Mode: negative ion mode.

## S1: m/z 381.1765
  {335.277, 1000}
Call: Tentative composition C16H29O10-. This scan alone may not settle the call. Some main peaks are unassigned, so the spectrum may be mixed. Eluted at 1743 s. Energy setting: 35.

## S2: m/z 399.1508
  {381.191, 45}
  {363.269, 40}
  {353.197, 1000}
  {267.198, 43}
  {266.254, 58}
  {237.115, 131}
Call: Tentative composition C15H27O12-. Another ion of the same compound would help confirm this. Some main peaks are unassigned, so the spectrum may be mixed. Eluted at 1745 s. Energy setting: 35.

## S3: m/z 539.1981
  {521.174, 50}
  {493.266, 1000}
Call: Tentative composition C22H35O15-. This scan alone may not settle the call. Some main peaks are unassigned, so the spectrum may be mixed. Eluted at 1747 s. Energy setting: 35.

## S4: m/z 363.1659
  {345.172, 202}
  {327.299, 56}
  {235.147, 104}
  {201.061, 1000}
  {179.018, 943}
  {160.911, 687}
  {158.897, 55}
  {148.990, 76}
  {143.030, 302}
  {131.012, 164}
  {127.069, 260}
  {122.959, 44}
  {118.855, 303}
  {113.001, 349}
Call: Tentative composition C16H27O9-. Some main peaks are unassigned, so the spectrum may be mixed. Eluted at 1748 s. Energy setting: 35.

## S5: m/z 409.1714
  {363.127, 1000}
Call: Tentative composition C17H29O11-. Another ion of the same compound would help confirm this. Eluted at 1750 s. Energy setting: 35.

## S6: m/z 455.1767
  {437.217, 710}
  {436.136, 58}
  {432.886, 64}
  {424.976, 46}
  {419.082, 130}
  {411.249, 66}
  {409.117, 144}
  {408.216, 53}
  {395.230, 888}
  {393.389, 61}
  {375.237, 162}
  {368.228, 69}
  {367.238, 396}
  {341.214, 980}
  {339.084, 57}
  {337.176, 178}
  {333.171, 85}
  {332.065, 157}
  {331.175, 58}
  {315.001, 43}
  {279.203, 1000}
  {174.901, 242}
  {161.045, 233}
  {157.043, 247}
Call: Tentative composition C18H31O13-. Another ion of the same compound would help confirm this. Some main peaks are unassigned, so the spectrum may be mixed. Eluted at 1758 s. Energy setting: 35.

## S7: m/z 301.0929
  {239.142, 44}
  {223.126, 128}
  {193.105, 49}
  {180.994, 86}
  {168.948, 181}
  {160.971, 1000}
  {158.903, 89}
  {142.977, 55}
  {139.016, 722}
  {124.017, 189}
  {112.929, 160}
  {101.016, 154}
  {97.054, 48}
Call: Tentative composition C13H17O8-. This scan alone may not settle the call. Some main peaks are unassigned, so the spectrum may be mixed. Eluted at 1763 s. Energy setting: 35.

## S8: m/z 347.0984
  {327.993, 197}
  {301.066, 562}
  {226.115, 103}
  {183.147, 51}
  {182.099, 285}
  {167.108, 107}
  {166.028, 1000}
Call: Tentative composition C14H19O10-. Another ion of the same compound would help confirm this. Some main peaks are unassigned, so the spectrum may be mixed. Eluted at 1763 s. Energy setting: 35.

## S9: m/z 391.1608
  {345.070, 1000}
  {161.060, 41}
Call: Tentative composition C17H27O10-. Another ion of the same compound would help confirm this. Some main peaks are unassigned, so the spectrum may be mixed. Eluted at 1765 s. Energy setting: 35.

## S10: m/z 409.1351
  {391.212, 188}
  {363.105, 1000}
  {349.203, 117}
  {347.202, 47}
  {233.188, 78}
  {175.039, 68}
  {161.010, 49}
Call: Tentative composition C16H25O12-. Another ion of the same compound would help confirm this. Some main peaks are unassigned, so the spectrum may be mixed. The spectrum may be mixed. Eluted at 1771 s. Energy setting: 35.

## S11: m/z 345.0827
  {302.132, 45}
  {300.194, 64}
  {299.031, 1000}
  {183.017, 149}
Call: Tentative composition C14H17O10-. Another ion of the same compound would help confirm this. Some main peaks are unassigned, so the spectrum may be mixed. Eluted at 1784 s. Energy setting: 35.

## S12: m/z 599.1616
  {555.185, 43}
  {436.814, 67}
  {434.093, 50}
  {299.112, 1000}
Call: Tentative composition C26H31O16-. This scan alone may not settle the call. (p = 0.78). Eluted at 1785 s. Energy setting: 35.

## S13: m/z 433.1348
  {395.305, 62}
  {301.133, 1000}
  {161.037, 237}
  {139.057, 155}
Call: Tentative composition C18H25O12-. This scan alone may not settle the call. Some main peaks are unassigned, so the spectrum may be mixed. Eluted at 1787 s. Energy setting: 35.

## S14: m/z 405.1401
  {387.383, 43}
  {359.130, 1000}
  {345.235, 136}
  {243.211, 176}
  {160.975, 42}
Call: Tentative composition C17H25O11-. Eluted at 1790 s. Energy setting: 35.

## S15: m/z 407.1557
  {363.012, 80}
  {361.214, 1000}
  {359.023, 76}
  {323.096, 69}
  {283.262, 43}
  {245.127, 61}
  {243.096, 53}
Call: Tentative composition C17H27O11-. This scan alone may not settle the call. Some main peaks are unassigned, so the spectrum may be mixed. Eluted at 1791 s. Energy setting: 35.

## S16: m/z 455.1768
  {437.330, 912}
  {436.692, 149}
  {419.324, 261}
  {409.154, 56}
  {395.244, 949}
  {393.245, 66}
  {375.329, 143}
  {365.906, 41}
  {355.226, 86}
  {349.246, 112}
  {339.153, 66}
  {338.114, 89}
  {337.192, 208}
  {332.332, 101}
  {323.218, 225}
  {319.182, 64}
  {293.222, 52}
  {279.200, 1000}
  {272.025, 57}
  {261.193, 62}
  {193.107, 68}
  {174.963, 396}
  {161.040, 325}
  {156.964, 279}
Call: Tentative composition C18H31O13-. This scan alone may not settle the call. Some main peaks are unassigned, so the spectrum may be mixed. Eluted at 1792 s. Energy setting: 35.

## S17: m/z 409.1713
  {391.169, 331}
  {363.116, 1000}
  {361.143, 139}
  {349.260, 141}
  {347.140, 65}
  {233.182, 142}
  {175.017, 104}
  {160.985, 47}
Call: Tentative composition C17H29O11-. Another ion of the same compound would help confirm this. Some main peaks are unassigned, so the spectrum may be mixed. The spectrum may be mixed. Eluted at 1792 s. Energy setting: 35.

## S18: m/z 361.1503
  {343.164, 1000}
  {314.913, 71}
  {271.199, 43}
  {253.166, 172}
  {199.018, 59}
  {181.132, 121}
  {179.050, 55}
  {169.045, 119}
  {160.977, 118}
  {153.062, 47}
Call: Tentative composition C16H25O9-. Another ion of the same compound would help confirm this. Some main peaks are unassigned, so the spectrum may be mixed. The spectrum may be mixed. Eluted at 1794 s. Energy setting: 35.

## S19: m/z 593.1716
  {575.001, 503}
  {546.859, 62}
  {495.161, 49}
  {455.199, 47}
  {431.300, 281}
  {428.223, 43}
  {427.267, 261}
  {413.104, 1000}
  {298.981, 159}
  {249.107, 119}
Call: Tentative composition C24H33O17-. Some main peaks are unassigned, so the spectrum may be mixed. Eluted at 1797 s. Energy setting: 35.

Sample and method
Listed for the study as a whole: Petroselinum crispum, blank sample
Instrument: LTQ-FT (Thermo Fisher Scientific)
Sample: organism: Petroselinum crispum; cultivar: Paramount; tissue: shoot; treatment: greenhouse grown, 34S labeled
Data set: LC-MS analysis of parsley
Repository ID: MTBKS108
